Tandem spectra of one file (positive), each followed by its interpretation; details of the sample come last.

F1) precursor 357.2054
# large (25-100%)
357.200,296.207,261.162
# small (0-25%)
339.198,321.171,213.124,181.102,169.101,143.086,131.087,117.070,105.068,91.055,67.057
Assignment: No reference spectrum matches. No confident formula. Precursor loses H2O to 339.198. Fragments with one fitting formula: 143.086 C11H11+, 131.087 C10H11+, 91.055 C7H7+. Often a marker: 91.055 (benzyl or tropylium); isomers are possible. Retention time: 5.6 min.

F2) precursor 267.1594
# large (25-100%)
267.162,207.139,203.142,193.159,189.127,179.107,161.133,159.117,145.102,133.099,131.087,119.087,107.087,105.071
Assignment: [M+H]+ of C15H22O4; best candidate, uncertain: Deoxyartemisinin, CC1CCC2C(C)C(=O)OC3OC4(C)CCC1C32O4. Retention time: 5.6 min.
Peak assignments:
  267.162 precursor
  207.139 C13H19O2+ (loss of C2H4O2)
  193.159 C13H21O+ (loss of C2H2O3)
  189.127 C13H17O+ (loss of C2H6O3)
  179.107 C11H15O2+ (loss of C4H8O2)
  161.133 C12H17+
  159.117 C12H15+
  145.102 C11H13+
  131.087 C10H11+
  119.087 C9H11+
  107.087 C8H11+
  105.071 C8H9+
Structure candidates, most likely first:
  Deoxyartemisinin, CC1CCC2C(C)C(=O)OC3OC4(C)CCC1C32O4 as [M+H]+ (55%)
  CC1=COC2OC3(C)CCC4C(C)CCC1C24OO3 as [M+H]+ (9%)
  CCC12CCC3C(C)CCC4CC(=O)OC(O1)C43O2 as [M+H]+ (5%)
  Dihydroartemisinin, CC1CCC2C(C)C(O)OC3OC4(C)CCC1C32OO4 as [M+H-H2O]+ (4%)
  not listed (27%)

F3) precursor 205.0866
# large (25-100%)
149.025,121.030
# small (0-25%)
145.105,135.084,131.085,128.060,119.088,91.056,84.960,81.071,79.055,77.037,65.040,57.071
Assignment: Tentative composition C12H13O3+. Class: Benzene and substituted derivatives. Retention time: 5.7 min.
Peak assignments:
  149.025 C8H5O3+ (loss of C4H8)
  121.030 C7H5O2+ (loss of C5H8O)
  91.056 C7H7+
  81.071 C6H9+
  79.055 C6H7+
  65.040 C5H5+
  57.071 C4H9+
Structure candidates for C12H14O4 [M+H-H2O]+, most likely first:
  Monobutyl phthalate, CCCCOC(=O)c1ccccc1C(=O)O (19%)
  not listed (81%)

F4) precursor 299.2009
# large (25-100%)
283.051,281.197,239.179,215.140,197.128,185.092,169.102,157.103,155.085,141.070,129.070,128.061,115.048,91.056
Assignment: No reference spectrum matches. No confident formula. Precursor loses C2H4O2 to 239.179. Fragments with one fitting formula: 169.102 C13H13+, 141.070 C11H9+, 91.056 C7H7+. Often a marker: 91.056 (benzyl or tropylium); isomers are possible. Retention time: 5.7 min.

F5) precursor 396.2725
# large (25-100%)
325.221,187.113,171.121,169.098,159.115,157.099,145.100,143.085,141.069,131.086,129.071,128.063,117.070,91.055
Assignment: Tentative composition C22H38NO5+. This scan alone may not settle the call. Retention time: 5.7 min.

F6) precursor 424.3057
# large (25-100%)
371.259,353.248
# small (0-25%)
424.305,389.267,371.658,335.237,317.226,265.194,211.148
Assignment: [M+NH4]+ of C24H38O5; best candidate, uncertain: 3-Dehydrocholic acid, CC(CCC(=O)O)C1CCC2C3C(O)CC4CC(=O)CCC4(C)C3CC(O)C12C. Class: Steroids and steroid derivatives. Retention time: 5.7 min.
Peak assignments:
  424.305 precursor
  371.259 C24H35O3+ (loss of 2 H2O + NH3)
  353.248 C24H33O2+ (loss of H9NO3)
  335.237 C24H31O+ (loss of H11NO4)
Structure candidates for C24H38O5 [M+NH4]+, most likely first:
  3-Dehydrocholic acid, CC(CCC(=O)O)C1CCC2C3C(O)CC4CC(=O)CCC4(C)C3CC(O)C12C (67%)
  not listed (33%)

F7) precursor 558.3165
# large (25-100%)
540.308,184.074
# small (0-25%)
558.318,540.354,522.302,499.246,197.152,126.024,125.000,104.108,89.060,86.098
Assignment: Likely formula C28H48NO8P ([M+H]+, ion C28H49NO8P+). Class: Glycerophospholipids. Retention time: 5.7 min.
Peak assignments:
  558.318 precursor
  540.308 C28H47NO7P+ (loss of H2O)
  522.302 C28H45NO6P+ (loss of 2 H2O)
  499.246 C25H40O8P+ (loss of C3H9N)
  184.074 C5H15NO4P+
  125.000 C2H6O4P+
  104.108 C5H14NO+
  86.098 C5H12N+

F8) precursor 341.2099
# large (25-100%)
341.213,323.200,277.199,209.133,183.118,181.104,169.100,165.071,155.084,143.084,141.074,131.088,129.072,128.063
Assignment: Composition C22H29O3+; not identified further. Retention time: 5.8 min.

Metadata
Organism: Homo sapiens
Instrument: Q-Tof Premier
Study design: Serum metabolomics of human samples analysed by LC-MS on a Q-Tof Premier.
Material: serum
Method: Q-Tof Premier
Dataset: serum metabolomics
Keywords: serum, metabolomics
Repository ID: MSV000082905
